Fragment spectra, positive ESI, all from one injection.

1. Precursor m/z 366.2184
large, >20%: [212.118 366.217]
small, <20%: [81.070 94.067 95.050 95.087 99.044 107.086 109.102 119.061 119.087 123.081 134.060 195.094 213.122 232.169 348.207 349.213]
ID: Tentative composition C22H28N3O2+. Retention time: 258 s.
Peaks: 366.217 C22H28N3O2+ precursor; 348.207 C22H26N3O+; 232.169 C15H22NO+; 212.118 C13H14N3+; 134.060 C8H8NO+; 123.081 C8H11O+; 119.061 C7H7N2+; 109.102 C8H13+; 107.086 C8H11+; 99.044 C5H7O2+; 95.050 C6H7O+; 81.070 C6H9+

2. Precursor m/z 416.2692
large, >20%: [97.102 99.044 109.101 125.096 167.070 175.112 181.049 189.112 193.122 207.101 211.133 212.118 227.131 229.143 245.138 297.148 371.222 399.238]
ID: Small ions: 125.096 C8H13O+, 109.101 C8H13+, 99.044 C5H7O2+, 97.102 C7H13+. No formula scored well. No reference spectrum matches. Retention time: 260 s.

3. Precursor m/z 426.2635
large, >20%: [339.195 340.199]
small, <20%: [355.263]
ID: Tentative composition C26H36NO4+. Retention time: 262 s.
Peaks: 355.263 C24H35O2+; 339.195 C22H27O3+

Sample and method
Organism listed for the study: Bike
Acquired on: Q Exactive
Preparation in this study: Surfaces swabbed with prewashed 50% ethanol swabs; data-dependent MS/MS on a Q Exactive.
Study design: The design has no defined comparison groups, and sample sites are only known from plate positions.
Setting: bike and helmet surfaces
Extract: 50% ethanol swab
Material: swab of bike, helmet or lock surface
Data set: Wide MS Course Human Habitat Group 1
MassIVE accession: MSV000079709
